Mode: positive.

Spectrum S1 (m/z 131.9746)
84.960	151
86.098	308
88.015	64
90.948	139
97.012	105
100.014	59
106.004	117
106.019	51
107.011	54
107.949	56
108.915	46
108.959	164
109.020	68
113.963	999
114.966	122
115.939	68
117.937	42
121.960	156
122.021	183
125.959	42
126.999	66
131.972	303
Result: Likely iron adduct ion: FeC2H6NO2+. A better scan would help confirm this. (p = 0.95). Retention time: 10.1 min.

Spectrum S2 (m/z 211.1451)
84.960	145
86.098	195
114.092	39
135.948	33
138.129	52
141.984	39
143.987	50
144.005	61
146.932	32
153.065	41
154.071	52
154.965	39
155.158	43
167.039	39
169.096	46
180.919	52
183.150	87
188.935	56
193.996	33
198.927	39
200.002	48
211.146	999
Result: Mass differences fit CO to 183.150. By mass alone: 138.129 C9H16N+, 86.098 C5H12N+. Retention time: 10.3 min.

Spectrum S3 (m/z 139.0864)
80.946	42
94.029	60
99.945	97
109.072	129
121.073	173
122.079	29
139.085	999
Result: The ion is C7H11N2O+. A better scan would help confirm this. Retention time: 10.9 min.

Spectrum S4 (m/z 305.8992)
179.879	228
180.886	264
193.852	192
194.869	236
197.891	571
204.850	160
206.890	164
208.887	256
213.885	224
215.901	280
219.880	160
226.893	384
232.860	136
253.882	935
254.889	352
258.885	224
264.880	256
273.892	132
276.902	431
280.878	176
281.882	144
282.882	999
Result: Likely inorganic or metal-containing ion. A better scan would help confirm this. (p = 0.78). Retention time: 10.2 min.

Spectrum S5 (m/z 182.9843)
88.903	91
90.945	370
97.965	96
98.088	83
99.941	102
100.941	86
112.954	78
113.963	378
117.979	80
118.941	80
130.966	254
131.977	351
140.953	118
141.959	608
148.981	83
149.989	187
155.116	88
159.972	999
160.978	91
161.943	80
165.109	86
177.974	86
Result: Likely inorganic or metal-containing ion. (p = 0.80). Retention time: 10.7 min.

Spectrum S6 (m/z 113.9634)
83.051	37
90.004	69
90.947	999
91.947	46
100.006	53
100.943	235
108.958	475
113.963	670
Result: Likely inorganic or metal-containing ion. (p = 0.80). Retention time: 10.7 min.

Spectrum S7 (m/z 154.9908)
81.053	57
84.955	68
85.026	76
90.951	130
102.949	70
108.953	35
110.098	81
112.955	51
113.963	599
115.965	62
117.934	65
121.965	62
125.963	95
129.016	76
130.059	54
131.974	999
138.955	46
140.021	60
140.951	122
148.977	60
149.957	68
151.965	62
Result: Likely inorganic or metal-containing ion. (p = 0.80). Retention time: 10.4 min.

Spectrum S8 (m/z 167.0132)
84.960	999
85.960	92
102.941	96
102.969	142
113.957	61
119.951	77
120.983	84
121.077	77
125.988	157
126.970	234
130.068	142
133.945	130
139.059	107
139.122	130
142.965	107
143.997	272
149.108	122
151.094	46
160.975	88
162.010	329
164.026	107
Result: Likely calcium adduct ion: CaC5H7N2O2+. A better scan would help confirm this. (p = 0.87). Retention time: 10.4 min.

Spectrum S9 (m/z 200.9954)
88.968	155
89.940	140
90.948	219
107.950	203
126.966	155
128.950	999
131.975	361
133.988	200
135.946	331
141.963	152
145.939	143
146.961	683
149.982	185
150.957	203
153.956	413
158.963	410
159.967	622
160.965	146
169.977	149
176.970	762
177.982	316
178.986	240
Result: Likely inorganic or metal-containing ion. (p = 0.80). Retention time: 10.2 min.

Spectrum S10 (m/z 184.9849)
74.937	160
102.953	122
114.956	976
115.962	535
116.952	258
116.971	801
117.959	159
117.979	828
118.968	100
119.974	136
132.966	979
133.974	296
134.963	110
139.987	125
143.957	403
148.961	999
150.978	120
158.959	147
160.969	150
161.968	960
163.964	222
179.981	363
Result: Likely inorganic or metal-containing ion. (p = 0.80). Retention time: 10.1 min.

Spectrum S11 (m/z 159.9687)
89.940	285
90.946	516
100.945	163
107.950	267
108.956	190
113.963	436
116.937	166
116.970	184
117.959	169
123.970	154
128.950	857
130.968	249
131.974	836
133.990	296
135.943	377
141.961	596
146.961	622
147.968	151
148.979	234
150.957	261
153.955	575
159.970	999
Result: Likely inorganic or metal-containing ion. (p = 0.80). Retention time: 10.2 min.

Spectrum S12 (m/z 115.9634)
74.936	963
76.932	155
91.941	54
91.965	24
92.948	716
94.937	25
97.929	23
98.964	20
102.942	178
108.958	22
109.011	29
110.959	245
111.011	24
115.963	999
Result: Likely inorganic or metal-containing ion. (p = 0.80). Retention time: 10.1 min.

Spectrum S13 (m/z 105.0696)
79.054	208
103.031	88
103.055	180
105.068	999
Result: The ion is C8H9+. Retention time: 10.7 min.

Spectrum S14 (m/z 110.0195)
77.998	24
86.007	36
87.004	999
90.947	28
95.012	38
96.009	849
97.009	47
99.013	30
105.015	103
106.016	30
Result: Likely magnesium adduct ion: MgC2H4N3O+. A better scan would help confirm this. (p = 0.90). Retention time: 10.4 min.

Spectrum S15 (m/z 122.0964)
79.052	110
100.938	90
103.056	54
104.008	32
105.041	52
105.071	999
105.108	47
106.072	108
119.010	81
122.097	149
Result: The ion is C8H12N+. A better scan would help confirm this. Retention time: 10.9 min.

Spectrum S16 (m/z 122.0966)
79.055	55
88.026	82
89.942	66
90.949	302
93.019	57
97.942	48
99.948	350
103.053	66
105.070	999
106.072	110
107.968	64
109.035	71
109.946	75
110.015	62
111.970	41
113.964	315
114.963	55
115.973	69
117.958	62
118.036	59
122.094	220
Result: The ion is C8H12N+. A better scan would help confirm this. Retention time: 10.4 min.

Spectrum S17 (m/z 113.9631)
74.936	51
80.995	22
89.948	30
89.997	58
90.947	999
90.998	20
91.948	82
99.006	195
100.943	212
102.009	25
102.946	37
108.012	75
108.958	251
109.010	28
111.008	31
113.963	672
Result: Likely inorganic or metal-containing ion. (p = 0.80). Retention time: 10.1 min.

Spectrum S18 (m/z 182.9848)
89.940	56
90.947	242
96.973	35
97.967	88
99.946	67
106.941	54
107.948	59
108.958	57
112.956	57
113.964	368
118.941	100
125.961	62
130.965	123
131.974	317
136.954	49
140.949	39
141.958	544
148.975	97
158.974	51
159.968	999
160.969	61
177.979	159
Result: Likely inorganic or metal-containing ion. (p = 0.80). Retention time: 10.2 min.

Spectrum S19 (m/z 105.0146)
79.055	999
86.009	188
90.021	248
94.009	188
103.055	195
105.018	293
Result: Not annotated. Retention time: 10.3 min.

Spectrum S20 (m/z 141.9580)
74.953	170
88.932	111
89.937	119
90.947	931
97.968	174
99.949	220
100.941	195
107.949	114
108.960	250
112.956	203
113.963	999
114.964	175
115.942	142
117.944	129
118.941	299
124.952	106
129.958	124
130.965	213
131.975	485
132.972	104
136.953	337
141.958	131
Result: Likely inorganic or metal-containing ion. (p = 0.80). Retention time: 10.2 min.

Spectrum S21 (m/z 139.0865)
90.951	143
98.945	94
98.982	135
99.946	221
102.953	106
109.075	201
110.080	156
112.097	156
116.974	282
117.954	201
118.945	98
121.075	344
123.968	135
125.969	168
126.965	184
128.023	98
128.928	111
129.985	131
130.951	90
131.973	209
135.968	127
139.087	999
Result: Best ion formula, uncertain: C7H11N2O+. Some main peaks are unassigned, so the spectrum may be mixed. Retention time: 10.4 min.

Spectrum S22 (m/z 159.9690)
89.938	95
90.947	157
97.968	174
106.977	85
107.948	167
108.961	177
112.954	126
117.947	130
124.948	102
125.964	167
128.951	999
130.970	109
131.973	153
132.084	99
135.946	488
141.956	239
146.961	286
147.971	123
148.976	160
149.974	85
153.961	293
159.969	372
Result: Likely inorganic or metal-containing ion. A better scan would help confirm this. (p = 0.78). Retention time: 10.7 min.

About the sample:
Organism listed for the study: Escherichia coli
Mass spectrometer: maXis 4G
Extract: solid-phase extraction, methanol eluate
Medium: tryptic soy broth
Material: culture supernatant
Project: AMG Bloom Attack
Repository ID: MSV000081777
